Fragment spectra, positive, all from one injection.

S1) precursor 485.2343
68.0281 129
70.0648 952 C4H8N+
86.0597 212 C4H8NO+
127.0860 160 C6H11N2O+
155.0813 179 C7H11N2O2+
157.0966 148 C7H13N2O2+
171.0762 295 C7H11N2O3+
174.1954 138 C9H24N3+
211.1071 143 C10H15N2O3+
244.1286 161 C10H18N3O4+
260.1234 341 C10H18N3O5+
325.1238 135 C12H17N6O5+
357.1766 999
408.3684 125
414.1961 132 C17H28N5O7+ loss of C3H5NO
434.6840 123
445.4146 137
485.2357 530 precursor
ID: Likely formula C20H32N6O8 ([M+H]+, ion C20H33N6O8+). Class: Polypeptides. (p = 0.89). Eluted at 10.8 min. Energy setting: 35.

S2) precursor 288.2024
70.0648 216 C4H8N+
86.0959 568 C5H12N+
116.0701 213 C5H10NO2+
175.1184 643 C6H15N4O2+
183.1164 171
288.2019 999 precursor
ID: [M+H]+ of C12H25N5O3; a weak lead is isoleucylarginine, CCC(C)C(N)C(=O)NC(CCCN=C(N)N)C(=O)O or something close to it. Class: Carboxylic acids and derivatives. (p = 0.56). Eluted at 10.8 min. Energy setting: 35.

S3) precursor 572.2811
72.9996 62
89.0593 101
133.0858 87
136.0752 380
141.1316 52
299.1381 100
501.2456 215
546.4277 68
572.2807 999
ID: Not annotated. Eluted at 10.8 min. Energy setting: 35.

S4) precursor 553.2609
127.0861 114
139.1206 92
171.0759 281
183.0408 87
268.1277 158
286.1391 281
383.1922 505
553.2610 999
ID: Unknown. Eluted at 10.9 min. Energy setting: 35.

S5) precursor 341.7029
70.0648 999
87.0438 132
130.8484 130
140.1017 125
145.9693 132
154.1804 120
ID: Unassigned. Eluted at 11.0 min. Energy setting: 35.

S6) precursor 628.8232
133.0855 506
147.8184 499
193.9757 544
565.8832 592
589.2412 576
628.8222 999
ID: Reads as inorganic or metal-containing ion. (p = 0.65) The spectrum may be mixed. Eluted at 11.0 min. Energy setting: 35.

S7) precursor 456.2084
70.0648 556 C4H8N+
74.9627 197
79.0399 171
106.9079 182
127.0863 221 C6H11N2O+
140.0266 175
143.0807 264 C6H11N2O2+
155.0804 211 C7H11N2O2+
161.1643 195 C8H21N2O+
171.0758 499 C7H11N2O3+
189.0863 710 C7H13N2O4+
286.1390 999 C12H20N3O5+
301.2224 199
380.2390 189
456.2085 802 precursor
ID: Likely formula C19H29N5O8 ([M+H]+, ion C19H30N5O8+). This scan alone may not settle the call. (p = 0.92). Eluted at 11.1 min. Energy setting: 35.

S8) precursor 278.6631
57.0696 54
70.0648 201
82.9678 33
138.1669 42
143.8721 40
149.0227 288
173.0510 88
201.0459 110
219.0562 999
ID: No annotation. The spectrum may be mixed. Eluted at 11.1 min. Energy setting: 35.

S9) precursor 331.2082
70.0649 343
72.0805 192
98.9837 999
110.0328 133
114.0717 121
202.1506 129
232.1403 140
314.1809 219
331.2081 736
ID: Unknown. The spectrum may be mixed. Eluted at 11.2 min. Energy setting: 35.

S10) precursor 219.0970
56.9646 195
60.0441 411 C2H6NO+
62.9499 135
68.0492 169 C4H6N+
86.0596 424 C4H8NO+
132.0650 999 C5H10NO3+ loss of C3H5NO2
209.9207 152
213.1094 141
ID: Likely formula C8H14N2O5 ([M+H]+, ion C8H15N2O5+). Class: Carboxylic acids and derivatives. (p = 0.76). Eluted at 11.3 min. Energy setting: 35.
Chance of each structure for C8H14N2O5 [M+H]+: Serinyl-Hydroxyproline, NC(CO)C(=O)N1CC(O)CC1C(=O)O, p=42% | Hydroxyprolyl-Serine, O=C(O)C(CO)NC(=O)C1CC(O)CN1, p=6% | something else, p=52%

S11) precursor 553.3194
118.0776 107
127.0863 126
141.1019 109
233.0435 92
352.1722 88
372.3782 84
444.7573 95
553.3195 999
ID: Tentative composition C24H50NaO12+. Another ion of the same compound would help confirm this. Eluted at 11.5 min. Energy setting: 35.

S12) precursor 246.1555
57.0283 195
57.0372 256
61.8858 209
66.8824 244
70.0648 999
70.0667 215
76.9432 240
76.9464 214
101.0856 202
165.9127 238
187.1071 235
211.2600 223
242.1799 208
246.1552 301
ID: The ion is C9H20N5O3+. This scan alone may not settle the call. Some main peaks are unassigned, so the spectrum may be mixed. Eluted at 11.8 min. Energy setting: 35.

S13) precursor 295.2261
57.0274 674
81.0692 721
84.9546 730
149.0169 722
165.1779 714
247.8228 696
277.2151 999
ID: The ion is C18H31O3+. Some main peaks are unassigned, so the spectrum may be mixed. Eluted at 15.0 min. Energy setting: 35.

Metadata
Source: Homo sapiens
Acquired on: Obitrap ID-X Tribrid
Run details: decomposition stage: Skeletonised; material: tibial bone; time: 790 days post-mortem; method: HILIC, positive ESI, metabolomics; clinical group: deceased body donor
Study: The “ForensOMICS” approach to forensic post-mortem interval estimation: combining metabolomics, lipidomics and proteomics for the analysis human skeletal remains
